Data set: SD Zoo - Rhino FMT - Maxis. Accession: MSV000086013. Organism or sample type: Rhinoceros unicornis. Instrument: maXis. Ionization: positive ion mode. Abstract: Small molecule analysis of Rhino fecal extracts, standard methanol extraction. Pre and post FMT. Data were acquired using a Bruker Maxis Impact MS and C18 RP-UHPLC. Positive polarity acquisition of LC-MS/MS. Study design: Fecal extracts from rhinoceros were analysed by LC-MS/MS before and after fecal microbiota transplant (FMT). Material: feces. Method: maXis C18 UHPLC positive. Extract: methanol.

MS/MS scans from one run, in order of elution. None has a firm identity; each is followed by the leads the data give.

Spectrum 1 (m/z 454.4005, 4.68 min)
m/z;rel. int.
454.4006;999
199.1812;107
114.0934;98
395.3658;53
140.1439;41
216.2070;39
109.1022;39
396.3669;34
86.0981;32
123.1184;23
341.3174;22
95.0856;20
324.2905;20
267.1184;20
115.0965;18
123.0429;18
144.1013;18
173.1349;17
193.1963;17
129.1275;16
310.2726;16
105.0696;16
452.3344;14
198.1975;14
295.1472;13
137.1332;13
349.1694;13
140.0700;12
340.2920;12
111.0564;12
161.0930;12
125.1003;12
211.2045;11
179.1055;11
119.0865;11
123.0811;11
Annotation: Fragments with one fitting formula: 140.1439 C9H18N+, 137.1332 C10H17+, 123.0811 C8H11O+, 119.0865 C9H11+, 111.0564 C5H7N2O+, 109.1022 C8H13+, 105.0696 C8H9+, 95.0856 C7H11+. No formula scored well. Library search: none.

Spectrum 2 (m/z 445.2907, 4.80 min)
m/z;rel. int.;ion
205.0829;999;C7H13N2O5+
130.0503;696;C5H8NO3+
142.0517;498;
188.0551;391;C7H10NO5+
187.0709;294;C7H11N2O4+
152.0574;208;
137.0455;178;C4H9O5+
141.0670;150;C6H9N2O2+
95.0872;135;
84.0450;134;C4H6NO+
428.2384;129;
76.0402;126;C2H6NO2+
173.1342;126;
136.0624;117;
107.0500;104;C7H7O+
143.0511;98;
114.0548;97;C5H8NO2+
287.1177;92;
97.0662;87;
149.1340;83;
157.1034;82;
159.1202;82;
137.0982;78;
407.2994;75;
177.0906;70;C11H13O2+
117.0710;67;C9H9+
135.1204;67;
179.1146;67;
206.1960;67;
271.1149;67;
427.2848;65;
206.0795;63;
443.2841;61;
97.1016;61;C7H13+
123.0826;59;
168.0718;59;
Annotation: Ion formula probably C22H41N2O7+. Class: Carboxylic acids and derivatives. (p = 0.72).
Chance of each structure for C22H40N2O7 [M+H]+: CC(C)(C)OC(=O)CCC(NC(=O)CCC(N)C(=O)OC(C)(C)C)C(=O)OC(C)(C)C, p=7% | CCCCCCCCCCCCC(O)CC(=O)NCC(=O)NC(CCC(=O)O)C(=O)O (in silico), p=4% | none of these, p=89%

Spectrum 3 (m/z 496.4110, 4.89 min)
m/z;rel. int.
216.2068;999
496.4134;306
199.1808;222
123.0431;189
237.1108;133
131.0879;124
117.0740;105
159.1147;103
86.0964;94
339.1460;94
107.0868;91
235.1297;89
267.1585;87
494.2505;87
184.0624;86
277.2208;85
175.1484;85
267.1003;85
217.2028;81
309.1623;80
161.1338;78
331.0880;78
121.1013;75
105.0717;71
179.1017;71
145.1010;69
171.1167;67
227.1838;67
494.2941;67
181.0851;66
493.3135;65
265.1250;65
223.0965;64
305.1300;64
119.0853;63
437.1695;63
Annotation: Fragments with one fitting formula: 171.1167 C13H15+, 161.1338 C12H17+, 145.1010 C11H13+, 121.1013 C9H13+, 119.0853 C9H11+, 107.0868 C8H11+, 86.0964 C5H12N+. No formula scored well. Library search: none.
